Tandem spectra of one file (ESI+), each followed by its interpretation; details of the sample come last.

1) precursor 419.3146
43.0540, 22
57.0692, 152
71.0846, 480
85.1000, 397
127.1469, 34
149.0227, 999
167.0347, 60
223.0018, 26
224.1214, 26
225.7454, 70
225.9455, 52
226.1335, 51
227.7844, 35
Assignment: Likely formula C26H42O4 ([M+H]+, ion C26H43O4+). Confidence 0.97. Eluted at 9.5 min.
Peak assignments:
57.0692 C4H9+
71.0846 C5H11+
85.1000 C6H13+
149.0227 C8H5O3+
167.0347 C8H7O4+
Structure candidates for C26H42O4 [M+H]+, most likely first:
0.30 Diisononyl phthalate, CC(C)CCCCCCOC(=O)c1ccccc1C(=O)OCCCCCCC(C)C
0.05 Bis(3,5,5-trimethylhexyl) phthalate, CC(CCOC(=O)c1ccccc1C(=O)OCCC(C)CC(C)(C)C)CC(C)(C)C
0.03 bis(2,4-dimethylheptyl) benzene-1,2-dicarboxylate, CCCC(C)CC(C)COC(=O)c1ccccc1C(=O)OCC(C)CC(C)CCC
0.62 none of these

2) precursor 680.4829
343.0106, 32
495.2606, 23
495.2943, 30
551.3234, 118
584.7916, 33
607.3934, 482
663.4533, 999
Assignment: Precursor loses NH3 to 663.4533. Ranked ion formulas (unconfirmed): C42H66NO6+ 0.23. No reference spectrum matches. Eluted at 9.5 min.

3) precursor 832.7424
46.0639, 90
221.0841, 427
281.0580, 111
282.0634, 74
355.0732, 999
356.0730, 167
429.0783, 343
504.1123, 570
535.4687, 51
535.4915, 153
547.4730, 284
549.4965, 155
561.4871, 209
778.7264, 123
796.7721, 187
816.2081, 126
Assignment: Precursor loses HCl to 796.7721. Fragments with one fitting formula: 46.0639 C2H8N+. No formula scored well. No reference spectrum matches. Eluted at 9.7 min.

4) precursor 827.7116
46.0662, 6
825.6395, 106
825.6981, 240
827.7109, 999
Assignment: Tentative composition C51H96NaO6+. Another ion of the same compound would help confirm this. Eluted at 9.7 min.

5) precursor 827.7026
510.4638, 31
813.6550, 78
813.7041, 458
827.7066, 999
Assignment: The ion is C51H96NaO6+. Another ion of the same compound would help confirm this. Eluted at 9.7 min.

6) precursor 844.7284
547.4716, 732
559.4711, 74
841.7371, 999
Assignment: The ion is C51H99NNaO6+. Another ion of the same compound would help confirm this. Eluted at 9.7 min.

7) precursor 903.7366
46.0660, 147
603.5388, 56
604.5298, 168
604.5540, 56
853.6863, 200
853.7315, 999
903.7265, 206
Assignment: The ion is C57H100NaO6+. Another ion of the same compound would help confirm this. Eluted at 9.8 min.

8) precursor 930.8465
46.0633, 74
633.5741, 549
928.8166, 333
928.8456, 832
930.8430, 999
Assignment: Tentative composition C59H112NO6+. Eluted at 9.8 min.

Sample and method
Study design: Metabolites in vinegar were profiled by UPLC-QTOF-MS.
Preparation in this study: UPLC-QTOF-MS of vinegar, positive mode.
Run type: pooled QC
Method: positive mode UPLC-QTOF
Study: Analysis of metabolites in vinegar using UPLC-Qtof-MS
MassIVE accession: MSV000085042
